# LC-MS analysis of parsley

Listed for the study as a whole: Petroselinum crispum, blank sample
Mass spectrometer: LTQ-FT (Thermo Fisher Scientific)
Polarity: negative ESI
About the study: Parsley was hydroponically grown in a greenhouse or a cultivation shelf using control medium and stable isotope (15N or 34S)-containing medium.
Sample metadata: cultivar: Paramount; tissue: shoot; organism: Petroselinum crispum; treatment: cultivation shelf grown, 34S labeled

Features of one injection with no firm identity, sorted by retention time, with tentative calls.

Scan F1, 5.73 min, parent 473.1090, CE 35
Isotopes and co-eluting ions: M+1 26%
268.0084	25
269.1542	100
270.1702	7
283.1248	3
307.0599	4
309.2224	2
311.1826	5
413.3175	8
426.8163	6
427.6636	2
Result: Formula candidates: C15H27N2O11P2-, score 0.40.

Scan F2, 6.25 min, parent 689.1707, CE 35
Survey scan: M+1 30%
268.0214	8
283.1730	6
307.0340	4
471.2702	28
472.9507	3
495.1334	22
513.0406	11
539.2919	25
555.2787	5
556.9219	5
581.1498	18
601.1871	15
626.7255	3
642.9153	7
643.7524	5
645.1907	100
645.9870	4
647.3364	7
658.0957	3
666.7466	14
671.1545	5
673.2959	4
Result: No confident match or formula.

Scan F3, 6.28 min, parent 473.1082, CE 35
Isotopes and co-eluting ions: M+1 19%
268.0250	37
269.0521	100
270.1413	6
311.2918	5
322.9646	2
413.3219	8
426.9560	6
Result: Ion formula probably C23H21O11-. Confidence 0.55.
Peak formulas, by exact mass: 269.0521 C8H13O10-

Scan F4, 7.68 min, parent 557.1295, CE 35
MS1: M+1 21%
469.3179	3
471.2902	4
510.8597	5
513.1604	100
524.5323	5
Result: Formula candidates: C28H29O8S2-, score 0.09.

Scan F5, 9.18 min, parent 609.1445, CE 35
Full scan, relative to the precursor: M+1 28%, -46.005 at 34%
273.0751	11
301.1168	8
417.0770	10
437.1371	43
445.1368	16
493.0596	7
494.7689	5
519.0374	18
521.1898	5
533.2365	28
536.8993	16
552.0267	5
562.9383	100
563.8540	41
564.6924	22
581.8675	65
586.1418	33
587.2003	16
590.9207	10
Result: Ion formula probably C27H29O16-. Much of the strong signal is not assigned to this ion.

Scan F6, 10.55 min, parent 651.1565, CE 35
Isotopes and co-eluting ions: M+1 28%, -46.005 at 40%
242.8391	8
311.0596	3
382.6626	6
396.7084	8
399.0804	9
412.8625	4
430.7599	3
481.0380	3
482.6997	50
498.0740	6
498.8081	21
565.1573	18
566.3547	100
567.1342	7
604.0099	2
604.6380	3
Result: Ion formula probably C29H31O17-. Much of the strong signal is not assigned to this ion.

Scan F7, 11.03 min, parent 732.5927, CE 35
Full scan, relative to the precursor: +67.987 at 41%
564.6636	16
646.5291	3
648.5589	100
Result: Formula candidates: C41H83NO7P-, score 0.27.

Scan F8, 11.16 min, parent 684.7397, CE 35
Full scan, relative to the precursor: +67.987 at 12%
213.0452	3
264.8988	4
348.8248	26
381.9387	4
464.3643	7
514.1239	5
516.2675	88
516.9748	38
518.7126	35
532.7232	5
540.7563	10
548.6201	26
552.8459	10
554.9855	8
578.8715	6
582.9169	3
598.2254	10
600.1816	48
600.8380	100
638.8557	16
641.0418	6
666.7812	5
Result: Reads as inorganic or metal-containing ion. Confidence 0.65.

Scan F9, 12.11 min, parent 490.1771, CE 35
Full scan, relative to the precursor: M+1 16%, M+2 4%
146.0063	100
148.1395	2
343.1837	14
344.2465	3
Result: Ion formula probably C22H28N5O6S-. Confidence 0.65.

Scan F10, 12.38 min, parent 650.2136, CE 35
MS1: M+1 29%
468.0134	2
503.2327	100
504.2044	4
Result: Formula candidates: C23H40NO20-, score 0.77; C36H32N3O9-, score 0.11.

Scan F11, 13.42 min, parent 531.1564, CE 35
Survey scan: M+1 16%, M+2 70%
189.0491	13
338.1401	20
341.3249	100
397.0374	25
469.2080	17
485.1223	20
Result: Ion formula probably C19H31O17-. This ion alone may not settle the call. Much of the strong signal is not assigned to this ion.

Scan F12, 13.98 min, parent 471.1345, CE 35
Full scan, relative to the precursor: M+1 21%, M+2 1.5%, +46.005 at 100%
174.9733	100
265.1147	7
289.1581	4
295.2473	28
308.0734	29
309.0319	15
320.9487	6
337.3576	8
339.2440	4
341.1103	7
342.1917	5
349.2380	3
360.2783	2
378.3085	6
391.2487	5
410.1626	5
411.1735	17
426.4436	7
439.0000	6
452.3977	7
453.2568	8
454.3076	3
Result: Formula candidates: C18H23N4O11-, score 0.08.

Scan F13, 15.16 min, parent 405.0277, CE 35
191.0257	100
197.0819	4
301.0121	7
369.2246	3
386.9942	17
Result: Formula candidates: C10H17N2O11S2-, score 0.58.

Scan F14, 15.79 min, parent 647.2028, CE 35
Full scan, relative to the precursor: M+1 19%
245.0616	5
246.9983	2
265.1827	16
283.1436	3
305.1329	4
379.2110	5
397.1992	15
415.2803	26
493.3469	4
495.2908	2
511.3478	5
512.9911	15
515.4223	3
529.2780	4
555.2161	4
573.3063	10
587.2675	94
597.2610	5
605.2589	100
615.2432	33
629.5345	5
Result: Ion formula probably C24H39O20-. Much of the strong signal is not assigned to this ion.

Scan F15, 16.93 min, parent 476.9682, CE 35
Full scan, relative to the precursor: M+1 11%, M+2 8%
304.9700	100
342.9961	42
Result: Formula candidates: C9H11N4O15P2-, score 0.16.

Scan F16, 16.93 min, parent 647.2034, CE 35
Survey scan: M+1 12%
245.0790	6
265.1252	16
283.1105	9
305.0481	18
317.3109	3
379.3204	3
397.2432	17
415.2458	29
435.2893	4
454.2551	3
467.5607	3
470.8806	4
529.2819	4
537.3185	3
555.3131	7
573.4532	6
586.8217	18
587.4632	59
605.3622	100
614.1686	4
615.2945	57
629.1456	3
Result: Ion formula probably C24H39O20-. This scan alone may not settle the call. Much of the strong signal is not assigned to this ion.

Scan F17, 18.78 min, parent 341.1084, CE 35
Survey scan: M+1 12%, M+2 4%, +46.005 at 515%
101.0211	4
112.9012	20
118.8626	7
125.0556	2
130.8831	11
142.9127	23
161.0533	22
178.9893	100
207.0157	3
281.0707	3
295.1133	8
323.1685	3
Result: Composition C12H21O11-; not identified further. This scan alone may not settle the call. Much of the strong signal is not assigned to this ion.

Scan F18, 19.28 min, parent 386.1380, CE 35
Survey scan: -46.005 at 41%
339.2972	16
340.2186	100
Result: Ion formula probably C14H25O12-. What was isolated is the M+1 isotope of that ion.

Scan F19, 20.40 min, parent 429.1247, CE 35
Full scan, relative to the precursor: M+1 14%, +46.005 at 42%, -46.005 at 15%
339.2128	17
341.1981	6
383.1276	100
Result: Formula candidates: C19H27O7P2-, score 0.10.

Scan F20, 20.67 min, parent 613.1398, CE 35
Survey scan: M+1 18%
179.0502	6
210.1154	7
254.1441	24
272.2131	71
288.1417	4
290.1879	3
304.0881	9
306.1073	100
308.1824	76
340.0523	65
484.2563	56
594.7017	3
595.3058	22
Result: [M-H]- of C20H31N4O16P, probably CMP-N-acetyl-beta-neuraminate, CC(=O)NC1C(O)CC(OP(=O)(O)OCC2OC(n3ccc(N)nc3=O)C(O)C2O)(C(=O)O)OC1C(O)C(O)CO. Confidence 0.83.
Chance of each structure for C20H31N4O16P [M-H]-: CMP-N-acetyl-beta-neuraminate, CC(=O)NC1C(O)CC(OP(=O)(O)OCC2OC(n3ccc(N)nc3=O)C(O)C2O)(C(=O)O)OC1C(O)C(O)CO: 83%; none of these: 17%
Peak formulas, by exact mass: 340.0523 C10H14NO12-; 308.1824 C12H26N3O6-; 306.1073 C7H21N3O8P-; 304.0881 C8H18NO11-; 272.2131 C17H26N3-

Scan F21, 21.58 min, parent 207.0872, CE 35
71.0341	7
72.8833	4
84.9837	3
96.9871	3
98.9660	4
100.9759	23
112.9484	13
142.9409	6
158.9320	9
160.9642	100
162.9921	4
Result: Ion formula probably C8H15O6-. Much of the strong signal is not assigned to this ion. The spectrum may be mixed.

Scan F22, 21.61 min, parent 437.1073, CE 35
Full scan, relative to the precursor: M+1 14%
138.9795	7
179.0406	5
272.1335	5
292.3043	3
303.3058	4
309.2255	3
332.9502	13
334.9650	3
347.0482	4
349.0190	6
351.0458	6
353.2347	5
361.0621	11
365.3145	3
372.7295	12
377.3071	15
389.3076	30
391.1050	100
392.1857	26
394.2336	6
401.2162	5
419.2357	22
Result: Formula candidates: C20H21O11-, score 0.45.
